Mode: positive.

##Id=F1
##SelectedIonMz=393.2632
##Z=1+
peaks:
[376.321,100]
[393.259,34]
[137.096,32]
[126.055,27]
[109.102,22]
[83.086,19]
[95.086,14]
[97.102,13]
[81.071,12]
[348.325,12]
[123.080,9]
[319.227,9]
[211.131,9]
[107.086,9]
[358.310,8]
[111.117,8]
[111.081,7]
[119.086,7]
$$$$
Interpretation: Ion formula C23H37O5+; adduct and structure open. This scan alone may not settle the call. Eluted at 10.7 min.

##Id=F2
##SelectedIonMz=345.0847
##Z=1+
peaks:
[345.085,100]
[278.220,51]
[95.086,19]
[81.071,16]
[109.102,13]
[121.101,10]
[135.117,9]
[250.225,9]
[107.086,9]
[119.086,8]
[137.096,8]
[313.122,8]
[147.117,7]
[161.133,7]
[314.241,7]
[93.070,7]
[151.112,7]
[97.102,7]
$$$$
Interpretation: Low-mass fragments fit 151.112 C10H15O+, 137.096 C9H13O+, 135.117 C10H15+, 121.101 C9H13+, 119.086 C9H11+, 109.102 C8H13+, 107.086 C8H11+, 97.102 C7H13+, 95.086 C7H11+, 93.070 C7H9+, 81.071 C6H9+. Eluted at 10.7 min.

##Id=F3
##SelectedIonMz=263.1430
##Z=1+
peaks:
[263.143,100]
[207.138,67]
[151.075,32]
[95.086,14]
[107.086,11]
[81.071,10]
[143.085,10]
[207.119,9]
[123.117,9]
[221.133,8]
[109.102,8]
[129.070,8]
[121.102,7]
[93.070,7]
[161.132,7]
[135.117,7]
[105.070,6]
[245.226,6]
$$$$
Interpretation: Ion formula C19H19O+; adduct and structure open. This scan alone may not settle the call. Eluted at 10.8 min.

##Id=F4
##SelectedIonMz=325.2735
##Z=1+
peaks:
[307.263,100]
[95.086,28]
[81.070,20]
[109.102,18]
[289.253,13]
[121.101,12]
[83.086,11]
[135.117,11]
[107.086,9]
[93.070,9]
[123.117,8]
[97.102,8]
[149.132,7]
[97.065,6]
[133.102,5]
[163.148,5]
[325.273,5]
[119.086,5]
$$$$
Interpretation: Ion formula C20H37O3+; adduct and structure open. Eluted at 10.8 min.
Annotated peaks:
- 325.273 precursor
- 289.253 C20H33O+ (2 H2O lost)
- 163.148 C12H19+ (C8H18O3 lost)
- 149.132 C11H17+ (C9H20O3 lost)
- 135.117 C10H15+ (C10H22O3 lost)
- 123.117 C9H15+
- 121.101 C9H13+
- 119.086 C9H11+
- 109.102 C8H13+
- 107.086 C8H11+
- 97.102 C7H13+
- 97.065 C6H9O+
- 95.086 C7H11+
- 93.070 C7H9+
- 83.086 C6H11+
- 81.070 C6H9+

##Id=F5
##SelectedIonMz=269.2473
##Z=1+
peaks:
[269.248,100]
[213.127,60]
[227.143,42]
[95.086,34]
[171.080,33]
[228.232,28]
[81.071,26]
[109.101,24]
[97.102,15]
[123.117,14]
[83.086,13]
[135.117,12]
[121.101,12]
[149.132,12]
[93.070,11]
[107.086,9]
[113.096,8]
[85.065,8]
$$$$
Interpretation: Ion formula C17H33O2+; adduct and structure open. Eluted at 10.8 min.
Annotated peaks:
- 269.248 precursor
- 135.117 C10H15+ (C7H18O2 lost)
- 123.117 C9H15+ (C8H18O2 lost)
- 121.101 C9H13+ (C8H20O2 lost)
- 113.096 C7H13O+ (C10H20O lost)
- 109.101 C8H13+ (C9H20O2 lost)
- 107.086 C8H11+ (C9H22O2 lost)
- 97.102 C7H13+ (C10H20O2 lost)
- 95.086 C7H11+ (C10H22O2 lost)
- 93.070 C7H9+ (C10H24O2 lost)
- 85.065 C5H9O+ (C12H24O lost)
- 83.086 C6H11+ (C11H22O2 lost)
- 81.071 C6H9+ (C11H24O2 lost)

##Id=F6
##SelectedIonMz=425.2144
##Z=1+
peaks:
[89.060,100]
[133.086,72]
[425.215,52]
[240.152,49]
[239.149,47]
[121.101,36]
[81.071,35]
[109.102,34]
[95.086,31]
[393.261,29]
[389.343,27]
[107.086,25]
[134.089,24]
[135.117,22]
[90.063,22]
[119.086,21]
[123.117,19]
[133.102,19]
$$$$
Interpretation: C20H34NaO8+; most likely C20H34O8 as [M+Na]+. No structure assigned. This scan alone may not settle the call. Eluted at 10.8 min.
Annotated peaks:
- 425.215 precursor
- 240.152 C17H20O+•
- 239.149 C10H23O6+ (C10H11NaO2 lost)
- 135.117 C10H15+
- 123.117 C9H15+
- 121.101 C9H13+
- 119.086 C9H11+
- 109.102 C8H13+
- 107.086 C8H11+
- 95.086 C7H11+
- 89.060 C4H9O2+
- 81.071 C6H9+

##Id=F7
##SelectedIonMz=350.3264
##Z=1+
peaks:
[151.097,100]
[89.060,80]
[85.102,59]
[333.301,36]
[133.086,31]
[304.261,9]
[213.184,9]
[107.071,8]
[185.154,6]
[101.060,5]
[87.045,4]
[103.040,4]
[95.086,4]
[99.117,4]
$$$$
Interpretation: Tentatively 2-[2-(2-tridecoxyethoxy)ethoxy]ethanol, CCCCCCCCCCCCCOCCOCCOCCO or a related isomer (C19H40O4, [M+NH4]+). Likely class: Organooxygen compounds. Eluted at 10.8 min.
Possible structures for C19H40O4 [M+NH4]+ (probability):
- 2-[2-(2-tridecoxyethoxy)ethoxy]ethanol, CCCCCCCCCCCCCOCCOCCOCCO 56%
- none of these 44%
Annotated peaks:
- 333.301 C19H41O4+ (NH3 lost)
- 185.154 C11H21O2+ (C8H23NO2 lost)
- 151.097 C6H15O4+ (C13H29N lost)
- 107.071 C4H11O3+
- 103.040 C4H7O3+
- 101.060 C5H9O2+
- 95.086 C7H11+
- 87.045 C4H7O2+
- 85.102 C6H13+

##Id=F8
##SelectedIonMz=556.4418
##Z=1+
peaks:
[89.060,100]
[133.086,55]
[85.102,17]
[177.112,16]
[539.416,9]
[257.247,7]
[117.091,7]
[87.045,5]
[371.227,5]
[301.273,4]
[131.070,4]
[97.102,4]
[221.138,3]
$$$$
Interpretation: Tentatively Octaethylene glycol monododecyl ether, CCCCCCCCCCCCOCCOCCOCCOCCOCCOCCOCCOCCO or a related isomer (C28H58O9, [M+NH4]+). Likely class: Organooxygen compounds. Eluted at 10.8 min.
Possible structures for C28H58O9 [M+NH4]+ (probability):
- Octaethylene glycol monododecyl ether, CCCCCCCCCCCCOCCOCCOCCOCCOCCOCCOCCOCCO 35%
- none of these 65%
Annotated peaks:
- 539.416 C28H59O9+ (NH3 lost)
- 257.247 C16H33O2+
- 177.112 C8H17O4+
- 131.070 C6H11O3+
- 117.091 C6H13O2+
- 89.060 C4H9O2+
- 87.045 C4H7O2+
- 85.102 C6H13+

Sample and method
Source given for the study: environmental samples
MS platform: Q Exactive
Preparation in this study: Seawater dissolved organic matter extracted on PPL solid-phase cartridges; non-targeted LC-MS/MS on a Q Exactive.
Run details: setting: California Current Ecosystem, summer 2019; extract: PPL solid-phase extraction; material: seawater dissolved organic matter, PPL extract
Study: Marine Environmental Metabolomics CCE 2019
